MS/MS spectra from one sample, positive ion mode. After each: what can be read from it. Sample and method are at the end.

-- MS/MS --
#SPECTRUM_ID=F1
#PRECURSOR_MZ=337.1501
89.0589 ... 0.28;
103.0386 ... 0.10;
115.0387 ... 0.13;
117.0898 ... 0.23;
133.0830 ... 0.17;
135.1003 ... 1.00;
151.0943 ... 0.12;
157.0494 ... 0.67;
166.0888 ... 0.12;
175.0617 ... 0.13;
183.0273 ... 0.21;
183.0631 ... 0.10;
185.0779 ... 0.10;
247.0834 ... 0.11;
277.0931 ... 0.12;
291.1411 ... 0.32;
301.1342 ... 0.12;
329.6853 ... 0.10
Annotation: Tentatively CCOCCOCCOC(=O)CC(O)(CC(=O)OCC)C(=O)O (C14H24O9, [M+H]+). Likely class: Carboxylic acids and derivatives. It comes off at 190 s.
Fragment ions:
277.0931 C11H17O8+ (loss of C3H8O)
183.0273 C8H7O5+ (loss of C6H18O4)
157.0494 C7H9O4+ (loss of C7H16O5)
135.1003 C6H15O3+
117.0898 C6H13O2+
115.0387 C5H7O3+
103.0386 C4H7O3+
89.0589 C4H9O2+
Possible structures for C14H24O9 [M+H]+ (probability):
CCOCCOCCOC(=O)CC(O)(CC(=O)OCC)C(=O)O 67%
something else 33%

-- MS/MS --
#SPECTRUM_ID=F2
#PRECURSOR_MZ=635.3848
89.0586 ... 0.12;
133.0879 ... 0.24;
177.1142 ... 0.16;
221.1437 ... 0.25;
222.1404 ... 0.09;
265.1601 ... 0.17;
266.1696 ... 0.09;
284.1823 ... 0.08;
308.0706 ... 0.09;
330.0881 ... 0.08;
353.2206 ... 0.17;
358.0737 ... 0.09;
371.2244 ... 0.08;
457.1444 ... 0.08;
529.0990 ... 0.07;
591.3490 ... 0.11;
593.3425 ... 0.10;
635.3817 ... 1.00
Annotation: Tentative composition C28H59O15+. This scan alone may not settle the call. It comes off at 191 s.

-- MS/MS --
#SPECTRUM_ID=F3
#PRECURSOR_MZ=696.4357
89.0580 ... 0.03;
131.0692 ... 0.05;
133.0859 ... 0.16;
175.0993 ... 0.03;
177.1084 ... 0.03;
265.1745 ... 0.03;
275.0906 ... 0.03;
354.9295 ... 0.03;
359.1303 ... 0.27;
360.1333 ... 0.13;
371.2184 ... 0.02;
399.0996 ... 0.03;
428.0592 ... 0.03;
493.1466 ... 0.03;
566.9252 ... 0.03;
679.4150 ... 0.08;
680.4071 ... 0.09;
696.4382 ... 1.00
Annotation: Tentative composition C30H66NO16+. It comes off at 194 s.

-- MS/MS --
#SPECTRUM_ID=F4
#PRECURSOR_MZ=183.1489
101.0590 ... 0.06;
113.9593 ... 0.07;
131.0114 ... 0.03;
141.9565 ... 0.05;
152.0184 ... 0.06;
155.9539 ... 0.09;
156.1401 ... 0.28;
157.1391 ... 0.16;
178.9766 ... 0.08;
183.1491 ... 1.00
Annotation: Composition C10H19N2O+; not identified further. This scan alone may not settle the call. It comes off at 201 s.

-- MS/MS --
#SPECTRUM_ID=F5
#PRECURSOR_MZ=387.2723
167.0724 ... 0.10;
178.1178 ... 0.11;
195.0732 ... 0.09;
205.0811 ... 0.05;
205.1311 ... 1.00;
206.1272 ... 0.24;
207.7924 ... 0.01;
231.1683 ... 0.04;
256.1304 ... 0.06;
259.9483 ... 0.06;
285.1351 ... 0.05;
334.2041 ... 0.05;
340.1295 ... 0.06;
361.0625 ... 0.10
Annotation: Tentative composition C20H36N4NaO2+. This scan alone may not settle the call. It comes off at 203 s.
Fragment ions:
256.1304 C14H19NNaO2+ (loss of C6H17N3)
205.1311 C10H18N2NaO+ (loss of C10H18N2O)
167.0724 C12H9N+•

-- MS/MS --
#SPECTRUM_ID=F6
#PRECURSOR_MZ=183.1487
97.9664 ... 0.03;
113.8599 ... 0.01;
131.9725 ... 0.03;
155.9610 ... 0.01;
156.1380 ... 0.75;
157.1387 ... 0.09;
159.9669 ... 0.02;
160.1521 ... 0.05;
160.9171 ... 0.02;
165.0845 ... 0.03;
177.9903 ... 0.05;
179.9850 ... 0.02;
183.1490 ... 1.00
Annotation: Ion C10H19N2O+, likely [M+H]+ of C10H18N2O; structure open. This scan alone may not settle the call. It comes off at 203 s.
Fragment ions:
183.1490 C10H19N2O+ (precursor)
156.1380 C9H18NO+ (loss of HCN)

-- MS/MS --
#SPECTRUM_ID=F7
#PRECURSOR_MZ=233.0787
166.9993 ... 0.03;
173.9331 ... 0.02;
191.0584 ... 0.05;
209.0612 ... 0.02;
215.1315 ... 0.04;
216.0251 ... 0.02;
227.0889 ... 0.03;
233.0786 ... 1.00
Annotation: Composition C11H14NaO4+; not identified further. This scan alone may not settle the call. It comes off at 205 s.

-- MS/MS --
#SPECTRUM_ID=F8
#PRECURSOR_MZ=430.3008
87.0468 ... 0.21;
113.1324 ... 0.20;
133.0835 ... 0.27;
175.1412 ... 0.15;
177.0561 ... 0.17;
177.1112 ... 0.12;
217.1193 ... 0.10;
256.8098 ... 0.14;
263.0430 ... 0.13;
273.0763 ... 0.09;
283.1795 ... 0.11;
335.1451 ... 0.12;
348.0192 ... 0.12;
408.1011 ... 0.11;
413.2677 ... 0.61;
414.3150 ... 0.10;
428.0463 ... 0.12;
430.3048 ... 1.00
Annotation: Low-mass fragments fit 113.1324 C8H17+. It comes off at 210 s.

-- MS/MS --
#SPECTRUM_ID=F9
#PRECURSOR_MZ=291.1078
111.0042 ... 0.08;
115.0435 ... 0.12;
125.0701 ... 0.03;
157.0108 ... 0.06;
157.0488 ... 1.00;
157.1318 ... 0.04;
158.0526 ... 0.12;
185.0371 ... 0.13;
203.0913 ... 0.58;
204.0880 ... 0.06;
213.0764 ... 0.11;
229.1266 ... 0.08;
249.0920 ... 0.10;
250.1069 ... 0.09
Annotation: Tentative composition C12H19O8+. This scan alone may not settle the call. It comes off at 214 s.
Fragment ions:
213.0764 C10H13O5+ (loss of C2H6O3)
203.0913 C9H15O5+ (loss of C3H4O3)
157.0488 C7H9O4+ (loss of C5H10O4)

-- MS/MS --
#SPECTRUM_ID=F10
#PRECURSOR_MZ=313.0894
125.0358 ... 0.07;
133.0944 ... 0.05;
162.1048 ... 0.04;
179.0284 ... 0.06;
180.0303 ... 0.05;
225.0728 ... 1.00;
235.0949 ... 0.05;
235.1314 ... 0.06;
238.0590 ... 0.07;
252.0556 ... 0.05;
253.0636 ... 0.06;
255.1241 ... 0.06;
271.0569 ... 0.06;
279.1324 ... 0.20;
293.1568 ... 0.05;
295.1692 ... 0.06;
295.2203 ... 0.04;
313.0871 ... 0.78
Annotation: Tentative composition C12H18NaO8+. It comes off at 215 s.
Fragment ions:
313.0871 C12H18NaO8+ (precursor)
235.0949 C11H16NaO4+ (loss of CH2O4)
225.0728 C9H14NaO5+ (loss of C3H4O3)

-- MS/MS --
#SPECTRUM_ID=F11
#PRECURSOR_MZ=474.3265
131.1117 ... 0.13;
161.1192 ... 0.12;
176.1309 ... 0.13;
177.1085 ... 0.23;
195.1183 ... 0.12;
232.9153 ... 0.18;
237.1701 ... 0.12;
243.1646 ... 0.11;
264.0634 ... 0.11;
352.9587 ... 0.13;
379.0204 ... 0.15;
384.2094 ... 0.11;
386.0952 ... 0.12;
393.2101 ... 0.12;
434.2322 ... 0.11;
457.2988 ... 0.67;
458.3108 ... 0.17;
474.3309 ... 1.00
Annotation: Precursor loses NH3 to 457.2988. It comes off at 215 s.

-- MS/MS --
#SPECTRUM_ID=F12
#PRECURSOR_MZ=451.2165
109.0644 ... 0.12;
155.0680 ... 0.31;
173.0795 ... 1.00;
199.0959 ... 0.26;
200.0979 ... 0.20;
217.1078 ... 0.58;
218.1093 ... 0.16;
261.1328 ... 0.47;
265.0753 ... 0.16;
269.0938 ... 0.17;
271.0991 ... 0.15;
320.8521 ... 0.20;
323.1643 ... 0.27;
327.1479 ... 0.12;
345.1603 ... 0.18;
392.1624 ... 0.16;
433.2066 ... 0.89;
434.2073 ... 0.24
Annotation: Ion C20H35O11+, likely [M+H]+ of C20H34O11; structure open. Likely class: Carboxylic acids and derivatives. This scan alone may not settle the call. It comes off at 217 s.
Fragment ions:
433.2066 C20H33O10+ (loss of H2O)
261.1328 C12H21O6+ (loss of C8H14O5)
217.1078 C10H17O5+
199.0959 C10H15O4+
173.0795 C8H13O4+
109.0644 C7H9O+
Possible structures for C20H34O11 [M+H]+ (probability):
O=C(O)CCCCC(=O)OCCOCCOC(=O)CCCCC(=O)OCCOCCO (in silico) 7%
O=C(CCCCC(=O)OCCOCCOC(=O)CCCCC(=O)OCCO)OCCO (in silico) 5%
something else 88%

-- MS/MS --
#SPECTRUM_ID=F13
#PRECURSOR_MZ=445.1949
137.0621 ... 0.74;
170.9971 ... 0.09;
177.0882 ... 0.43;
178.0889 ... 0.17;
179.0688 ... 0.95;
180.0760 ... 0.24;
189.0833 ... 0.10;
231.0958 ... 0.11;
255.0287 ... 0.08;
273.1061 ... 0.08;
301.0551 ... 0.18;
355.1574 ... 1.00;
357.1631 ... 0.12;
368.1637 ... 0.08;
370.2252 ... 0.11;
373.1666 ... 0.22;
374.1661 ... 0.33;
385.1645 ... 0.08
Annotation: Tentative composition C23H29N2O7+. This scan alone may not settle the call. It comes off at 219 s.

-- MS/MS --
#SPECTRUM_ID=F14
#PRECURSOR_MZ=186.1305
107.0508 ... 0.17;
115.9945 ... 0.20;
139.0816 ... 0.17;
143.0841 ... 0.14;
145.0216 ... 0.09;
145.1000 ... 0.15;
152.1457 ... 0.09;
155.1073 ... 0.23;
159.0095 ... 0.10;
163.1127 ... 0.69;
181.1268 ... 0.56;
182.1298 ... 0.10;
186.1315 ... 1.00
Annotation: Not annotated. It comes off at 225 s.

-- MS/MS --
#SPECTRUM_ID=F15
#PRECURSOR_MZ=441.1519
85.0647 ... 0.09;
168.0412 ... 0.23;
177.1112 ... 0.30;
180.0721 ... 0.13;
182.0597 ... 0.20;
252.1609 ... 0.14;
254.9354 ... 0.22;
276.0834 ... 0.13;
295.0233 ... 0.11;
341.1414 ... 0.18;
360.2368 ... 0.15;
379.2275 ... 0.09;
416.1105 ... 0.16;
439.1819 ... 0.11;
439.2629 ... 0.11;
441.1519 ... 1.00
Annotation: Tentative composition C22H26NaO8+. This scan alone may not settle the call. It comes off at 228 s.

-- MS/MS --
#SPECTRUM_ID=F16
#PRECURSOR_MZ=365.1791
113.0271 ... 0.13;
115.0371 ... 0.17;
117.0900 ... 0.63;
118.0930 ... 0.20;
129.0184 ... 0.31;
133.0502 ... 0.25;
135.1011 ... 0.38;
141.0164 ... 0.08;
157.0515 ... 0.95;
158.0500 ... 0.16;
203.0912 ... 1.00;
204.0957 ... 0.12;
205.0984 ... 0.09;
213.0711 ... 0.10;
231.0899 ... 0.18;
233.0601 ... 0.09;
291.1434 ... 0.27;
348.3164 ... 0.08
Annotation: Tentative composition C16H29O9+. Another ion of the same compound would help confirm this. It comes off at 242 s.
Fragment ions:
291.1434 C13H23O7+ (loss of C3H6O2)
203.0912 C9H15O5+ (loss of C7H14O4)
135.1011 C6H15O3+
133.0502 C5H9O4+
129.0184 C5H5O4+
117.0900 C6H13O2+

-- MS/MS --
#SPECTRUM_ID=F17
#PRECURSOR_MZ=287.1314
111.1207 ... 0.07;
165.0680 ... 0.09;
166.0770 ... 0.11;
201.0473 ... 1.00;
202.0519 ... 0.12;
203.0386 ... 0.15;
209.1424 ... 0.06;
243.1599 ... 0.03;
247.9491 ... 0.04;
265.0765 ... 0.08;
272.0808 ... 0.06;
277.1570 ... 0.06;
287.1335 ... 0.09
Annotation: Tentatively 1-[(4-Chlorophenyl)phenylmethyl]piperazine, Clc1ccc(C(c2ccccc2)N2CCNCC2)cc1 (C17H19ClN2, [M+H]+). Likely class: Benzene and substituted derivatives. This scan alone may not settle the call. It comes off at 247 s.
Fragment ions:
287.1335 C17H20ClN2+ (precursor)
201.0473 C13H10Cl+ (loss of C4H10N2)
166.0770 C13H10+•
Possible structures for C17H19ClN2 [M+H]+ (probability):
1-[(4-Chlorophenyl)phenylmethyl]piperazine, Clc1ccc(C(c2ccccc2)N2CCNCC2)cc1 66%
something else 34%

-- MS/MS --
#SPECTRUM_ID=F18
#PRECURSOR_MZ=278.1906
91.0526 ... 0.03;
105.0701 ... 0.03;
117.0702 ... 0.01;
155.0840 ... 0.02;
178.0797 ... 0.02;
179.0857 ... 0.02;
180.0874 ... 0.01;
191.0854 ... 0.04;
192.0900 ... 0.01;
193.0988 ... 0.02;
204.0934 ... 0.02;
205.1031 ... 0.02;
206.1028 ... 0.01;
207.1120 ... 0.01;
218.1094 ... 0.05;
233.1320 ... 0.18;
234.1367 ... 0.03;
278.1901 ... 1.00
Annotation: Composition C20H24N+; not identified further. This scan alone may not settle the call. It comes off at 250 s.
Fragment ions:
278.1901 C20H24N+ (precursor)
233.1320 C18H17+ (loss of C2H7N)
218.1094 C17H14+•
204.0934 C16H12+•
191.0854 C15H11+ (loss of C5H13N)
179.0857 C14H11+ (loss of C6H13N)
117.0702 C9H9+ (loss of C11H15N)
105.0701 C8H9+ (loss of C12H15N)

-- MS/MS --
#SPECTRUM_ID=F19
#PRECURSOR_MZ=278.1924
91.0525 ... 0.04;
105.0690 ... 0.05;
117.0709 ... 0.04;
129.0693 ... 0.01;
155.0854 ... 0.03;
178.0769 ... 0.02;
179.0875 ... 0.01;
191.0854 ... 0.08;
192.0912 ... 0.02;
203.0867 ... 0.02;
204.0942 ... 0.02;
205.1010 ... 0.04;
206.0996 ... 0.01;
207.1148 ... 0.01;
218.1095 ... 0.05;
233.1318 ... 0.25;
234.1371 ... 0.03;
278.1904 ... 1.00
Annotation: Tentative composition C20H24N+. This scan alone may not settle the call. It comes off at 252 s.
Fragment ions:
278.1904 C20H24N+ (precursor)
233.1318 C18H17+ (loss of C2H7N)
218.1095 C17H14+•
205.1010 C16H13+ (loss of C4H11N)
191.0854 C15H11+ (loss of C5H13N)
155.0854 C12H11+ (loss of C8H13N)
117.0709 C9H9+ (loss of C11H15N)
105.0690 C8H9+ (loss of C12H15N)

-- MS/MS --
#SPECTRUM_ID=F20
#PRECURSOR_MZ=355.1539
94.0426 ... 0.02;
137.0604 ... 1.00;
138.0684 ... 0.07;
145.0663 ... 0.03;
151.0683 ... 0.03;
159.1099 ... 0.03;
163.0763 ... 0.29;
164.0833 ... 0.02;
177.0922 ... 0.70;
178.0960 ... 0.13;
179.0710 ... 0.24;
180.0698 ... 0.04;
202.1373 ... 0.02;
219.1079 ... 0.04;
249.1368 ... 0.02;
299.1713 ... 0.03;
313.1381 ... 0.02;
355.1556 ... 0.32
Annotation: Tentatively Tetrahydrocurcumin, COc1cc(CCC(=O)CC(=O)CCc2ccc(O)c(OC)c2)ccc1O (C21H24O6, [M+H-H2O]+). It comes off at 254 s.
Fragment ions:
355.1556 C21H23O5+ (precursor)
179.0710 C10H11O3+ (loss of C11H12O2)
177.0922 C11H13O2+ (loss of C10H10O3)
163.0763 C10H11O2+ (loss of C11H12O3)
137.0604 C8H9O2+
Possible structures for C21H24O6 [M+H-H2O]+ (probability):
Tetrahydrocurcumin, COc1cc(CCC(=O)CC(=O)CCc2ccc(O)c(OC)c2)ccc1O 63%
1,7-bis(3-hydroxy-4-methoxyphenyl)heptane-3,5-dione, COc1ccc(CCC(=O)CC(=O)CCc2ccc(OC)c(O)c2)cc1O 11%
COc1ccc(CCC(=O)CC(=O)CCc2ccc(O)c(OC)c2)cc1O 11%
COc1cc(CCC(=O)CC(=O)CCc2ccc(O)c(CO)c2)ccc1O 4%
something else 11%

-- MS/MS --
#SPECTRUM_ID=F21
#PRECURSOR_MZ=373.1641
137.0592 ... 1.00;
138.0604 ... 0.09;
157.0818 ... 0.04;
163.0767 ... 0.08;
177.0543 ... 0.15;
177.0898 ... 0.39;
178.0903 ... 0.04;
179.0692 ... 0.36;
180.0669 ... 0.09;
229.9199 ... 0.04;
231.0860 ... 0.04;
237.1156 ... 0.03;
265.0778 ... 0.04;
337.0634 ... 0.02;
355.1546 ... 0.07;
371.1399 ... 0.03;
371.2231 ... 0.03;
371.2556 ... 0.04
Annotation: Likely Tetrahydrocurcumin, COc1cc(CCC(=O)CC(=O)CCc2ccc(O)c(OC)c2)ccc1O or a close isomer (C21H24O6, [M+H]+). It comes off at 255 s.
Fragment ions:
355.1546 C21H23O5+ (loss of H2O)
231.0860 C10H15O6+ (loss of C11H10)
179.0692 C10H11O3+ (loss of C11H14O3)
177.0898 C11H13O2+ (loss of C10H12O4)
177.0543 C10H9O3+ (loss of C11H16O3)
137.0592 C8H9O2+
Possible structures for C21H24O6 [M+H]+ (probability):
Tetrahydrocurcumin, COc1cc(CCC(=O)CC(=O)CCc2ccc(O)c(OC)c2)ccc1O 27%
COc1ccc(CCC(=O)CC(=O)CCc2ccc(O)c(OC)c2)cc1O 11%
5-hydroxy-1,7-bis(3-hydroxy-4-methoxyphenyl)hept-4-en-3-one, COc1ccc(CCC(=O)C=C(O)CCc2ccc(OC)c(O)c2)cc1O 8%
1,7-bis(4-hydroxy-2-methoxyphenyl)heptane-3,5-dione, COc1cc(O)ccc1CCC(=O)CC(=O)CCc1ccc(O)cc1OC 6%
something else 48%

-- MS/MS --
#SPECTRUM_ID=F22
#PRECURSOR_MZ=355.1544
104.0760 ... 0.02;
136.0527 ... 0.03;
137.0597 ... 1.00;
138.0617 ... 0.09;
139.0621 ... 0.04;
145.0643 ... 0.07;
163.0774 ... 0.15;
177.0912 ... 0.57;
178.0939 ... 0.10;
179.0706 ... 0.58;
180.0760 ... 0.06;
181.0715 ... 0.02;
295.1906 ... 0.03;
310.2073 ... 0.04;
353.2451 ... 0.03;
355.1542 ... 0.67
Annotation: Tentatively Tetrahydrocurcumin, COc1cc(CCC(=O)CC(=O)CCc2ccc(O)c(OC)c2)ccc1O (C21H24O6, [M+H-H2O]+). It comes off at 256 s.
Fragment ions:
355.1542 C21H23O5+ (precursor)
179.0706 C10H11O3+ (loss of C11H12O2)
177.0912 C11H13O2+ (loss of C10H10O3)
145.0643 C10H9O+
137.0597 C8H9O2+
Possible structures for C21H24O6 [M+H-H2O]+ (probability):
Tetrahydrocurcumin, COc1cc(CCC(=O)CC(=O)CCc2ccc(O)c(OC)c2)ccc1O 64%
1,7-bis(3-hydroxy-4-methoxyphenyl)heptane-3,5-dione, COc1ccc(CCC(=O)CC(=O)CCc2ccc(OC)c(O)c2)cc1O 11%
COc1ccc(CCC(=O)CC(=O)CCc2ccc(O)c(OC)c2)cc1O 11%
COc1cc(CCC(=O)CC(=O)CCc2ccc(O)c(CO)c2)ccc1O 4%
something else 10%

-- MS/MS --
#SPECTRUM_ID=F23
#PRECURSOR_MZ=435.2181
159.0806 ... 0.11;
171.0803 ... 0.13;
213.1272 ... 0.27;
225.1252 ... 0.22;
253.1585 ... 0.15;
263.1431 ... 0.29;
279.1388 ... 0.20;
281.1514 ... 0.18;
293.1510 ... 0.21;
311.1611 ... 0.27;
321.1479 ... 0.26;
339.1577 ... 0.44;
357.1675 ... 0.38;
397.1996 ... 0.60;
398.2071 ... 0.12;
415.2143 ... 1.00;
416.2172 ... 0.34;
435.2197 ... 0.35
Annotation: [M+H]+ of C24H31FO6, probably Triamcinolone acetonide, CC1(C)OC2CC3C4CCC5=CC(=O)C=CC5(C)C4(F)C(O)CC3(C)C2(C(=O)CO)O1. Likely class: Steroids and steroid derivatives. It comes off at 258 s.
Fragment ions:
435.2197 C24H32FO6+ (precursor)
415.2143 C24H31O6+ (loss of HF)
357.1675 C21H25O5+ (loss of C3H7FO)
281.1514 C19H21O2+ (loss of C5H11FO4)
279.1388 C16H20FO3+ (loss of C8H12O3)
263.1431 C16H20FO2+ (loss of C8H12O4)
Possible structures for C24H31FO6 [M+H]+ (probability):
Triamcinolone acetonide, CC1(C)OC2CC3C4CCC5=CC(=O)C=CC5(C)C4(F)C(O)CC3(C)C2(C(=O)CO)O1 71%
something else 29%

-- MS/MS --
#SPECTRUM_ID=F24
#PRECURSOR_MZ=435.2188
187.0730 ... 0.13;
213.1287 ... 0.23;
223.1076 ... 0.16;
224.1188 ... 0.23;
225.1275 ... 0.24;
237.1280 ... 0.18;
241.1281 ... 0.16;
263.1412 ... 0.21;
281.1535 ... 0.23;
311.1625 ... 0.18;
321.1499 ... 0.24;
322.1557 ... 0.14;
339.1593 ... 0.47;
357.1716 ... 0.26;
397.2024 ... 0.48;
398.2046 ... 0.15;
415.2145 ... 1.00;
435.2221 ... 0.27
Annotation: Tentatively Triamcinolone acetonide, CC1(C)OC2CC3C4CCC5=CC(=O)C=CC5(C)C4(F)C(O)CC3(C)C2(C(=O)CO)O1 (C24H31FO6, [M+H]+). Likely class: Steroids and steroid derivatives. It comes off at 259 s.
Fragment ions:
435.2221 C24H32FO6+ (precursor)
357.1716 C18H26FO6+ (loss of C6H6)
311.1625 C20H23O3+ (loss of C4H9FO3)
Possible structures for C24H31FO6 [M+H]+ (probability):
Triamcinolone acetonide, CC1(C)OC2CC3C4CCC5=CC(=O)C=CC5(C)C4(F)C(O)CC3(C)C2(C(=O)CO)O1 68%
something else 32%

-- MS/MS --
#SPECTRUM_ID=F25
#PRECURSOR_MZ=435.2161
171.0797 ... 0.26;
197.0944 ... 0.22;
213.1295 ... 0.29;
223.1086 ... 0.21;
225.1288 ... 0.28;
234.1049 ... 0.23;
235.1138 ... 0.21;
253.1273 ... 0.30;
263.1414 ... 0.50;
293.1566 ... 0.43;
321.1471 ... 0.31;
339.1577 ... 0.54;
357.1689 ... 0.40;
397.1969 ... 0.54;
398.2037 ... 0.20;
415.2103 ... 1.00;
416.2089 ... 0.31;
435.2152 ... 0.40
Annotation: Tentatively Triamcinolone acetonide, CC1(C)OC2CC3C4CCC5=CC(=O)C=CC5(C)C4(F)C(O)CC3(C)C2(C(=O)CO)O1 (C24H31FO6, [M+H]+). Likely class: Steroids and steroid derivatives. It comes off at 259 s.
Fragment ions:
435.2152 C24H32FO6+ (precursor)
415.2103 C24H31O6+ (loss of HF)
293.1566 C17H22FO3+ (loss of C7H10O3)
235.1138 C14H16FO2+
213.1295 C12H18FO2+
197.0944 C14H13O+
171.0797 C12H11O+
Possible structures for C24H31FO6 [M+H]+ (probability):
Triamcinolone acetonide, CC1(C)OC2CC3C4CCC5=CC(=O)C=CC5(C)C4(F)C(O)CC3(C)C2(C(=O)CO)O1 68%
something else 32%

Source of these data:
Species: Homo sapiens
Mass spectrometer: maXis
Preparation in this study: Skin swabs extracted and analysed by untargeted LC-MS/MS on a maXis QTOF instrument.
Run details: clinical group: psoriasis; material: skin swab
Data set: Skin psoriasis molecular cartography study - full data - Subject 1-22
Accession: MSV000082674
